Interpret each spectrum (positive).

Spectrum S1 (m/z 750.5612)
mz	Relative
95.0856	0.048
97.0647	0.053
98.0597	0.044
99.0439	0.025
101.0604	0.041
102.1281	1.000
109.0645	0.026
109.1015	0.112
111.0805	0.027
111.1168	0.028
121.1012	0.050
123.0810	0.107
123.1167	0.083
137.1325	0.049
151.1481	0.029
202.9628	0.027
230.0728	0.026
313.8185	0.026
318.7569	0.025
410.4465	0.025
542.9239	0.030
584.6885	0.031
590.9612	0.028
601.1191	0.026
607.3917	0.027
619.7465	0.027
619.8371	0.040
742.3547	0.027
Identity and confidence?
Fragments with one fitting formula: 123.1167 C9H15+, 123.0810 C8H11O+, 121.1012 C9H13+, 109.1015 C8H13+, 102.1281 C6H16N+. RT 29.0 min.

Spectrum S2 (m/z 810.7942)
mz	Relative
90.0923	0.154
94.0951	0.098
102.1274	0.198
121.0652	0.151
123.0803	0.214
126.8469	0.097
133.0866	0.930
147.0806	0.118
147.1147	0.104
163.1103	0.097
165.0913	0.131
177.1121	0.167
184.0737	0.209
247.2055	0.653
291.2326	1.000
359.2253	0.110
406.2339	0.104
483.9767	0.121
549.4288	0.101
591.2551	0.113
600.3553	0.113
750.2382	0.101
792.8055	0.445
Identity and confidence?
A weak lead: Cer 51:0;O4, C51H103NO5, [M+H]+. A better scan would help confirm this. RT 29.0 min.
Peaks:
90.0923 = C4H12NO+
102.1274 = C6H16N+
121.0652 = C8H9O+
123.0803 = C8H11O+
147.0806 = C10H11O+
165.0913 = C10H13O2+
291.2326 = C19H31O2+

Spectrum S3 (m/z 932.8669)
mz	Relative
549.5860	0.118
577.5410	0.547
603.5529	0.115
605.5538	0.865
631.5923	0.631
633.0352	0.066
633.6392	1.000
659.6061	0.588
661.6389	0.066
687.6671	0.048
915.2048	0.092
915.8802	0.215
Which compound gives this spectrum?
The ion is C59H114NO6+. Class: Glycerolipids. RT 29.0 min.
Peaks:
605.5538 = C39H73O4+
631.5923 = C41H77NO3+•
687.6671 = C46H87O3+

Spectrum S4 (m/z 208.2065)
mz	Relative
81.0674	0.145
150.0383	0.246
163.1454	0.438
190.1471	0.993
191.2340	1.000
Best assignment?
Ion formula probably C14H26N+. Some main peaks are unassigned, so the spectrum may be mixed. RT 29.0 min.

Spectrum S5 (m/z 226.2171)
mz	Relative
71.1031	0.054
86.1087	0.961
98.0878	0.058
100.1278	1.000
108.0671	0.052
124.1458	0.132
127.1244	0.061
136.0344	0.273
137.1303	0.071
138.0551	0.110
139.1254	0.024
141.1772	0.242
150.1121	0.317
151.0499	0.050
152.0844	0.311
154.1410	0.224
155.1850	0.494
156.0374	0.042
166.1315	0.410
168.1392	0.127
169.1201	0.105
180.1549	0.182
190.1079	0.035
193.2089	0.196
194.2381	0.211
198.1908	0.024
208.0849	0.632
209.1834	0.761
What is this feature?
Ion formula probably C14H28NO+. Some main peaks are unassigned, so the spectrum may be mixed. RT 29.0 min.

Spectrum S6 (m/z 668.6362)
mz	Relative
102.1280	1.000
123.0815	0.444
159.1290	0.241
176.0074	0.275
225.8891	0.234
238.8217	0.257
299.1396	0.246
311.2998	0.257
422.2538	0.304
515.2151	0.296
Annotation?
Ion formula probably C45H82NO2+. RT 29.1 min.

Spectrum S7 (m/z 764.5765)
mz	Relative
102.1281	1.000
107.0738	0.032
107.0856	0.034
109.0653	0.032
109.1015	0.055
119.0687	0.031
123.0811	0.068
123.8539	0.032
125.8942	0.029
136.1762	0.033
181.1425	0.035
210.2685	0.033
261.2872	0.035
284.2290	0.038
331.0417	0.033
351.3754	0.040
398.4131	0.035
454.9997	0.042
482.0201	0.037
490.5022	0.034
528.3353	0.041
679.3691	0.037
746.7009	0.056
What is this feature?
Fragments with one fitting formula: 123.0811 C8H11O+, 109.1015 C8H13+, 102.1281 C6H16N+. RT 29.1 min.

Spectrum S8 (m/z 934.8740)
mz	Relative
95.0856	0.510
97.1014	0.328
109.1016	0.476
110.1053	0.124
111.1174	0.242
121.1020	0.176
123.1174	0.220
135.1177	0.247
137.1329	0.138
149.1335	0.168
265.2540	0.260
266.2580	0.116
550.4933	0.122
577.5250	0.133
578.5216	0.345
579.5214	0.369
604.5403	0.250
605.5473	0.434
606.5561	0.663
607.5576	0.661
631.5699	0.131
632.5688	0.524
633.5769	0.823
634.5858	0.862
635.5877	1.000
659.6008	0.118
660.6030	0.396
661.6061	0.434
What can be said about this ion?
The ion is C59H114NO6+. What was isolated is the M+2 isotope of that ion. RT 29.1 min.

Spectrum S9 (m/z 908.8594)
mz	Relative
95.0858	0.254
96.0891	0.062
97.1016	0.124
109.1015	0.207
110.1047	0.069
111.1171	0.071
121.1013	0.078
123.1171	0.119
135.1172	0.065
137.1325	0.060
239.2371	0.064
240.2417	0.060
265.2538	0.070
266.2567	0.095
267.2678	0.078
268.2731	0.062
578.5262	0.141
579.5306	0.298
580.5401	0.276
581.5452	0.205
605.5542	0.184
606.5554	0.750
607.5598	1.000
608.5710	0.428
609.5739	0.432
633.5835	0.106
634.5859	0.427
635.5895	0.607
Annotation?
The ion is C57H112NO6+. What was isolated is the M+2 isotope of that ion. RT 29.1 min.

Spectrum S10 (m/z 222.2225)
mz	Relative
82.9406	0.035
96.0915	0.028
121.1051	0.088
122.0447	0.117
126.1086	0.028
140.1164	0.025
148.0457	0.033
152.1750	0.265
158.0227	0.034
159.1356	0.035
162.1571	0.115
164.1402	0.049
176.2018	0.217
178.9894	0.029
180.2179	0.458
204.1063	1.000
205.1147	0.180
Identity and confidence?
Ion formula probably C15H28N+. A better scan would help confirm this. Some main peaks are unassigned, so the spectrum may be mixed. RT 29.1 min.

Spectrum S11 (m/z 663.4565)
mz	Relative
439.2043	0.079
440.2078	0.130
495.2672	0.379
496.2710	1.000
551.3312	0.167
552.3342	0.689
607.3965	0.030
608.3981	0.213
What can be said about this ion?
[M+H]+ of C42H63O4P, probably Tris(2,4-di-tert-butylphenyl)phosphate, CC(C)(C)c1ccc(OP(=O)(Oc2ccc(C(C)(C)C)cc2C(C)(C)C)Oc2ccc(C(C)(C)C)cc2C(C)(C)C)c(C(C)(C)C)c1. RT 29.1 min.

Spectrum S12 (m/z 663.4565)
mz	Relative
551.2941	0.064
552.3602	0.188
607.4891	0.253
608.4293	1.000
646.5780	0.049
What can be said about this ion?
The ion is C42H64O4P+. A better scan would help confirm this. RT 29.1 min.

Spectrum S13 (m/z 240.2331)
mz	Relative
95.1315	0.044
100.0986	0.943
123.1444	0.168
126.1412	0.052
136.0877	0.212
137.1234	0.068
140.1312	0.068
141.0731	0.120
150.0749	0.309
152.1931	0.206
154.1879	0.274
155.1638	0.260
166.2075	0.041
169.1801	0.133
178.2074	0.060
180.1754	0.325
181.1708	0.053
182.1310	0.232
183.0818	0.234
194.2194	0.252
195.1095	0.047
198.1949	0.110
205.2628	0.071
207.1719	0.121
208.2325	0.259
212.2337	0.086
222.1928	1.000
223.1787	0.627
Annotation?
Ion formula probably C15H30NO+. A better scan would help confirm this. Some main peaks are unassigned, so the spectrum may be mixed. RT 29.1 min.

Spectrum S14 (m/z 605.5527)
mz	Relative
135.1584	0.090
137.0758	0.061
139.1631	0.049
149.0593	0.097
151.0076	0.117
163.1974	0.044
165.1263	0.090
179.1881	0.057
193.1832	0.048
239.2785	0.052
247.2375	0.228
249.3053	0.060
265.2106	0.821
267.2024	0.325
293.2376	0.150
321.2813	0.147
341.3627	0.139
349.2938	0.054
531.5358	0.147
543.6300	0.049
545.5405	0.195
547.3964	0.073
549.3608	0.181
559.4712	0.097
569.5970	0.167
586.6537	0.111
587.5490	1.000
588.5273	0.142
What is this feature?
The ion is C39H73O4+. A better scan would help confirm this. RT 29.1 min.

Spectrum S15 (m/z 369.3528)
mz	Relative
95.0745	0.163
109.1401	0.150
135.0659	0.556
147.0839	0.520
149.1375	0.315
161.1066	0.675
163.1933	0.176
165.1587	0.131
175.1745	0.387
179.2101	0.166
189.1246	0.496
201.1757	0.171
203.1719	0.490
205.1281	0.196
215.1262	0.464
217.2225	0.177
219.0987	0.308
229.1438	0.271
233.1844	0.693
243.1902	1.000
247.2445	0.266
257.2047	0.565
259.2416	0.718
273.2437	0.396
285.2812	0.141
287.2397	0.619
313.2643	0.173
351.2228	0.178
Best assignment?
The ion is C27H45+. A better scan would help confirm this. Some main peaks are unassigned, so the spectrum may be mixed. RT 29.2 min.

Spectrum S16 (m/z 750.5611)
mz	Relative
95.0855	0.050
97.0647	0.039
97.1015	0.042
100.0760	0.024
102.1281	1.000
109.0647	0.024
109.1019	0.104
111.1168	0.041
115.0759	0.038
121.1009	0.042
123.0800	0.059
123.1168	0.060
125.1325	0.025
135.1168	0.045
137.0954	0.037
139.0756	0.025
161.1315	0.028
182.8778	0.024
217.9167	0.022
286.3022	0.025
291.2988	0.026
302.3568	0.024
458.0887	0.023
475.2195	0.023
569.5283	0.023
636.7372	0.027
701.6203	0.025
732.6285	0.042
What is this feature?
Fragments with one fitting formula: 123.1168 C9H15+, 109.1019 C8H13+, 102.1281 C6H16N+. RT 29.2 min.

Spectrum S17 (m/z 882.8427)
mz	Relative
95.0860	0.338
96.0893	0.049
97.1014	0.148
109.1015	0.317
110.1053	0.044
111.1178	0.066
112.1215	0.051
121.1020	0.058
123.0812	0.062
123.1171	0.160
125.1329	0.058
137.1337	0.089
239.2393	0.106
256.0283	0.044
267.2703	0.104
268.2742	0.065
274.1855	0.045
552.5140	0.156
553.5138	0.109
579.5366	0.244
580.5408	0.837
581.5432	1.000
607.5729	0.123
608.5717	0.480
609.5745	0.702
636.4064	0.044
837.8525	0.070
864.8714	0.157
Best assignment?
Ion formula probably C55H110NO6+. What was isolated is the M+2 isotope of that ion. RT 29.2 min.

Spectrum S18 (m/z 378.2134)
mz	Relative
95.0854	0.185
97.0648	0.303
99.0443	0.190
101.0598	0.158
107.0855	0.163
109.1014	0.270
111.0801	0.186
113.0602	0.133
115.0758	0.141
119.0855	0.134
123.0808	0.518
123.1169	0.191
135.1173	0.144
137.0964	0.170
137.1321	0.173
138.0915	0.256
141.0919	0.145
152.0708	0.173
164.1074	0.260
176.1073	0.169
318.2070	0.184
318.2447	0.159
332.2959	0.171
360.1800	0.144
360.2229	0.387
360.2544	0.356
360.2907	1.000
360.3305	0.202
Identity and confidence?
Fragments with one fitting formula: 164.1074 C10H14NO+, 141.0919 C8H13O2+, 137.0964 C9H13O+, 135.1173 C10H15+, 123.1169 C9H15+, 123.0808 C8H11O+, 119.0855 C9H11+, 115.0758 C6H11O2+, 113.0602 C6H9O2+, 109.1014 C8H13+, 107.0855 C8H11+, 101.0598 C5H9O2+, 99.0443 C5H7O2+, 95.0854 C7H11+. RT 29.2 min.

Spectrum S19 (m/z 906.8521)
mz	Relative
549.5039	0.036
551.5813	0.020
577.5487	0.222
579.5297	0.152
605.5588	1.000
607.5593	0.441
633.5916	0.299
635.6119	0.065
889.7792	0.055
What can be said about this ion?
The ion is C57H112NO6+. A better scan would help confirm this. RT 29.2 min.

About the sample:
Species: Homo sapiens
Acquired on: LTQ Orbitrap Velos
Run details: time: 24 h; material: cells; strain: HEK293T-ACE2; treatment: SARS-CoV-2 infection (USA-WA1/2020)
Title: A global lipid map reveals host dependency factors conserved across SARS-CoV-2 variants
